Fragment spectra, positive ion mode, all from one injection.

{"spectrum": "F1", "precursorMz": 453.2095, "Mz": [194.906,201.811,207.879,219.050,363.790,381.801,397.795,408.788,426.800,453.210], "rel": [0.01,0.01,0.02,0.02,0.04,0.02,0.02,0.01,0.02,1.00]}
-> Composition C18H38KO10+; not identified further. This ion alone may not settle the call. Energy setting: 20.

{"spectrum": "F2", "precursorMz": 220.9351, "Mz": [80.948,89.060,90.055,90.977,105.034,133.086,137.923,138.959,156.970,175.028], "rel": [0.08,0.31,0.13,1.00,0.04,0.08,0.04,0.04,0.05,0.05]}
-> Reads as inorganic or metal-containing ion. This scan alone may not settle the call. (p = 0.78). Energy setting: 20.

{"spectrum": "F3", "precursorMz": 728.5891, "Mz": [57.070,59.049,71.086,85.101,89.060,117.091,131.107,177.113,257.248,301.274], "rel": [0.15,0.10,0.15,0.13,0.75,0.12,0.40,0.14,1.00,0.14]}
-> Tentatively CCCCCCCCCCCCOCC(C)OCC(C)OCC(C)OCC(C)OCC(C)OCC(C)OCCOCCOCCOCCO or a related isomer (C38H78O11, [M+NH4]+). Likely class: Organooxygen compounds. (p = 0.52). Energy setting: 20.
Annotated peaks: 57.070 C4H9+ | 59.049 C3H7O+ | 71.086 C5H11+ | 85.101 C6H13+ | 117.091 C6H13O2+ | 131.107 C7H15O2+ | 257.248 C16H33O2+ | 301.274 C18H37O3+

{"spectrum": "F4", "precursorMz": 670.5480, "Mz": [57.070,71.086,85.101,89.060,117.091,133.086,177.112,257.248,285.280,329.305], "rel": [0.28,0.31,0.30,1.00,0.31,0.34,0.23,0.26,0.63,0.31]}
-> Small ions: 133.086 C6H13O3+, 117.091 C6H13O2+, 89.060 C4H9O2+, 85.101 C6H13+, 71.086 C5H11+, 57.070 C4H9+. Possible markers: 133.086 (polyethylene glycol unit), 89.060 (polyethylene glycol unit). Energy setting: 20.

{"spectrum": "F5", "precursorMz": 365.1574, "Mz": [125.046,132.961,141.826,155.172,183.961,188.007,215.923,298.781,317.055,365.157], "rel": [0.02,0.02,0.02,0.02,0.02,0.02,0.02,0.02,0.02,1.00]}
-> Composition C14H30KO8+; not identified further. This ion alone may not settle the call. Energy setting: 20.

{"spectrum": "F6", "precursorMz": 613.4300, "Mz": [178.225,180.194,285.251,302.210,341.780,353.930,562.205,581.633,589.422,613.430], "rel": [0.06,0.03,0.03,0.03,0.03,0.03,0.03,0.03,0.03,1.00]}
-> Composition C32H62NaO9+; not identified further. This ion alone may not settle the call. Energy setting: 25.

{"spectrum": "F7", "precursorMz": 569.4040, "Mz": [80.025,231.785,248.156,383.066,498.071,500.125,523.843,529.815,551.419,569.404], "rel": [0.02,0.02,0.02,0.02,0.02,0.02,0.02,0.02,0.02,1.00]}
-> Composition C30H58NaO8+; not identified further. This ion alone may not settle the call. Energy setting: 25.

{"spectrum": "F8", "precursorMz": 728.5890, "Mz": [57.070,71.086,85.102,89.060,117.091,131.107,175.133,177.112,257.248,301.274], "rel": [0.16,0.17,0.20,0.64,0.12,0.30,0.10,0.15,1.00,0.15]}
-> Tentatively CCCCCCCCCCCCOCC(C)OCC(C)OCC(C)OCC(C)OCC(C)OCC(C)OCCOCCOCCOCCO or a related isomer (C38H78O11, [M+NH4]+). Likely class: Organooxygen compounds. (p = 0.52). Energy setting: 20.
Annotated peaks: 57.070 C4H9+ | 71.086 C5H11+ | 85.102 C6H13+ | 117.091 C6H13O2+ | 131.107 C7H15O2+ | 175.133 C9H19O3+ | 257.248 C16H33O2+ | 301.274 C18H37O3+

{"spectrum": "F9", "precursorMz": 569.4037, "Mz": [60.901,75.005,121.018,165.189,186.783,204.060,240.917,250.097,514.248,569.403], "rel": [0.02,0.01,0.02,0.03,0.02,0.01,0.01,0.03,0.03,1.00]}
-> Composition C30H58NaO8+; not identified further. This ion alone may not settle the call. Energy setting: 25.

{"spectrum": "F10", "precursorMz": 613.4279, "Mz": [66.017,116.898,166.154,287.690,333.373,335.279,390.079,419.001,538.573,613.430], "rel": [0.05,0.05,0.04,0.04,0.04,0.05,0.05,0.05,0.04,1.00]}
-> Composition C32H62NaO9+; not identified further. This ion alone may not settle the call. Energy setting: 25.

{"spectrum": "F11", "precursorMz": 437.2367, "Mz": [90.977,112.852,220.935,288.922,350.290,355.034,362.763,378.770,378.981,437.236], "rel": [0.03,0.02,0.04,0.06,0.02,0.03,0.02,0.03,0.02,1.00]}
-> Composition C18H38NaO10+; not identified further. This ion alone may not settle the call. Energy setting: 20.

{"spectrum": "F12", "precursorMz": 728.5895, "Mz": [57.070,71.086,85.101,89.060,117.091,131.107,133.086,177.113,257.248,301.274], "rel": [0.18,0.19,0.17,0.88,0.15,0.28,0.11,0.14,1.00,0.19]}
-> Tentatively CCCCCCCCCCCCOCC(C)OCC(C)OCC(C)OCC(C)OCC(C)OCC(C)OCCOCCOCCOCCO or a related isomer (C38H78O11, [M+NH4]+). Likely class: Organooxygen compounds. (p = 0.52). Energy setting: 20.
Annotated peaks: 57.070 C4H9+ | 71.086 C5H11+ | 85.101 C6H13+ | 117.091 C6H13O2+ | 131.107 C7H15O2+ | 257.248 C16H33O2+ | 301.274 C18H37O3+

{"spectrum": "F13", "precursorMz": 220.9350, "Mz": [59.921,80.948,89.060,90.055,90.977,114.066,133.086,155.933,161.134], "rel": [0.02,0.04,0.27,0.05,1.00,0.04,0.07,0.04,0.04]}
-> Reads as inorganic or metal-containing ion. This scan alone may not settle the call. (p = 0.78). Energy setting: 20.

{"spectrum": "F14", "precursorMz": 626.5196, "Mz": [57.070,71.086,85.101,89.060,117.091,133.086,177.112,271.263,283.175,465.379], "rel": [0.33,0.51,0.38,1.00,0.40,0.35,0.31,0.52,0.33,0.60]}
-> Best ion formula, uncertain: C33H72NO9+. This spectrum alone may not be enough to confirm it. (p = 0.53). Energy setting: 20.
Annotated peaks: 57.070 C4H9+ | 71.086 C5H11+ | 85.101 C6H13+ | 117.091 C6H13O2+ | 271.263 C17H35O2+ | 283.175 C12H27O7+ | 465.379 C25H53O7+ (loss of C8H19NO2)

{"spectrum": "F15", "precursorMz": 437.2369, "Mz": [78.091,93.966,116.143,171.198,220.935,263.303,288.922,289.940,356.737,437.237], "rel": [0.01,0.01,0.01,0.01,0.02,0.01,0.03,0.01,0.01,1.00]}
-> Composition C18H38NaO10+; not identified further. This ion alone may not settle the call. Energy setting: 20.

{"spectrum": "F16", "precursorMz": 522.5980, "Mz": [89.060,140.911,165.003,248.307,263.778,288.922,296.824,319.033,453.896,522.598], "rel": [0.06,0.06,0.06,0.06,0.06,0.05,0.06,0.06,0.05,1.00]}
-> Best ion formula, uncertain: C36H76N+. This scan alone may not settle the call. Energy setting: 20.

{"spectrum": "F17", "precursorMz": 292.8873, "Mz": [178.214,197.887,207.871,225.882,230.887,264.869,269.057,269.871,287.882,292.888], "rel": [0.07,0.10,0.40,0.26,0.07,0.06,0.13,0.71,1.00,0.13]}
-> Reads as inorganic or metal-containing ion. (p = 0.80). Energy setting: 20.

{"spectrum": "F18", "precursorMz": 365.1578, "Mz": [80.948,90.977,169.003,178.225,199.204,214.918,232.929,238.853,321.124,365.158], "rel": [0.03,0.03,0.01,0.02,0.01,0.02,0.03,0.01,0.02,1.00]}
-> Composition C14H30KO8+; not identified further. This ion alone may not settle the call. Energy setting: 20.

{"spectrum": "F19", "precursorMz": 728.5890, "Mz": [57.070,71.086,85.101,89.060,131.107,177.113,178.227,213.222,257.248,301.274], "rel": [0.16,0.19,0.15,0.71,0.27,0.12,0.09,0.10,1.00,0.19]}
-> Tentatively CCCCCCCCCCCCOCC(C)OCC(C)OCC(C)OCC(C)OCC(C)OCC(C)OCCOCCOCCOCCO or a related isomer (C38H78O11, [M+NH4]+). Likely class: Organooxygen compounds. (p = 0.52). Energy setting: 20.
Annotated peaks: 57.070 C4H9+ | 71.086 C5H11+ | 85.101 C6H13+ | 131.107 C7H15O2+ | 213.222 C14H29O+ | 257.248 C16H33O2+ | 301.274 C18H37O3+

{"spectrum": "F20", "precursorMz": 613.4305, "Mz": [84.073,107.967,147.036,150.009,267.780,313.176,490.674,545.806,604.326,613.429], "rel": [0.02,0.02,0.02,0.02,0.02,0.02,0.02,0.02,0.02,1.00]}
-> Composition C32H62NaO9+; not identified further. This ion alone may not settle the call. Energy setting: 20.

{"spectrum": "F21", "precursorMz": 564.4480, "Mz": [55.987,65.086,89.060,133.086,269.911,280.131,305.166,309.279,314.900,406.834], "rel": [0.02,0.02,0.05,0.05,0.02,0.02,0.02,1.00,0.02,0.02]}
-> Likely CCCCCCCCC=CCCCCCCCC(=O)OCCOCCOCCOCCOCCOCCO or a close isomer (C30H58O8, [M+NH4]+). Likely class: Fatty Acyls. (p = 0.72). Energy setting: 25.
Annotated peaks: 309.279 C20H37O2+
Structure candidates for C30H58O8 [M+NH4]+, most likely first: CCCCCCCCC=CCCCCCCCC(=O)OCCOCCOCCOCCOCCOCCO, p=0.72 | none of these, p=0.28

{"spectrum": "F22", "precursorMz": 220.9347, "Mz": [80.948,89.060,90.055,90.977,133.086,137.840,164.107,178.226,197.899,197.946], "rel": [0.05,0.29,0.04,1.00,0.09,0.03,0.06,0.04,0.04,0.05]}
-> Reads as inorganic or metal-containing ion. This scan alone may not settle the call. (p = 0.77). Energy setting: 20.

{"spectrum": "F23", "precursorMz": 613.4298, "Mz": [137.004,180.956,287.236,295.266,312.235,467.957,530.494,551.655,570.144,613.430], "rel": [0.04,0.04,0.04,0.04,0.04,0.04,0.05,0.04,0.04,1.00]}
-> Composition C32H62NaO9+; not identified further. This ion alone may not settle the call. Energy setting: 25.

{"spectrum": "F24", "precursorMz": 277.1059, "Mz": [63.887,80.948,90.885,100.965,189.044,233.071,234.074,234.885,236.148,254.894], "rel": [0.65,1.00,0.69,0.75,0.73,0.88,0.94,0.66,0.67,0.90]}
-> Best ion formula, uncertain: C10H22KO6+. This ion alone may not settle the call. Some main peaks are unassigned, so the spectrum may be mixed. Energy setting: 20.

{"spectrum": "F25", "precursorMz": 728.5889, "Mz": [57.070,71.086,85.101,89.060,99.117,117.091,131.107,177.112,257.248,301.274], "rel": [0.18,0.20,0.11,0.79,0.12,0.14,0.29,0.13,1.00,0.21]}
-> Tentatively CCCCCCCCCCCCOCC(C)OCC(C)OCC(C)OCC(C)OCC(C)OCC(C)OCCOCCOCCOCCO or a related isomer (C38H78O11, [M+NH4]+). Likely class: Organooxygen compounds. (p = 0.52). Energy setting: 20.
Annotated peaks: 57.070 C4H9+ | 71.086 C5H11+ | 85.101 C6H13+ | 99.117 C7H15+ | 117.091 C6H13O2+ | 131.107 C7H15O2+ | 257.248 C16H33O2+ | 301.274 C18H37O3+

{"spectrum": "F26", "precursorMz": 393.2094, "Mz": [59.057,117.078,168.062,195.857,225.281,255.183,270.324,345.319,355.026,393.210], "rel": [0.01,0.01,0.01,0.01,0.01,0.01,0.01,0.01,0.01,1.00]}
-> Composition C16H34NaO9+; not identified further. This ion alone may not settle the call. Energy setting: 20.

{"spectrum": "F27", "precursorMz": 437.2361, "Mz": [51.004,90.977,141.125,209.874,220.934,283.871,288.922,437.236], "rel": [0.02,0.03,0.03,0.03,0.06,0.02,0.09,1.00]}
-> Composition C18H38NaO10+; not identified further. This ion alone may not settle the call. Energy setting: 20.

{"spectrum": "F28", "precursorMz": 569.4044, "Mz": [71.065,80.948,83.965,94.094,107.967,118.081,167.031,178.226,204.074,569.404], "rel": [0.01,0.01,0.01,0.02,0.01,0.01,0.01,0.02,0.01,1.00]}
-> Composition C30H58NaO8+; not identified further. This ion alone may not settle the call. Energy setting: 25.

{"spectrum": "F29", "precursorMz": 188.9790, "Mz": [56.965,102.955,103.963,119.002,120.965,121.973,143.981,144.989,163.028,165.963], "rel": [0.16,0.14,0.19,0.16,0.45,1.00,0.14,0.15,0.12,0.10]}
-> Reads as inorganic or metal-containing ion. (p = 0.80). Energy setting: 25.

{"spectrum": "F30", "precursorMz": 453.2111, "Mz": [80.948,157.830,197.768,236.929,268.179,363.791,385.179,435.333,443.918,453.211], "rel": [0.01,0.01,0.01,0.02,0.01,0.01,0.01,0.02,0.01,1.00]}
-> Best ion formula, uncertain: C18H38KO10+. This ion alone may not settle the call. Energy setting: 20.

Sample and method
Species named by the depositors: Homo sapiens
Study: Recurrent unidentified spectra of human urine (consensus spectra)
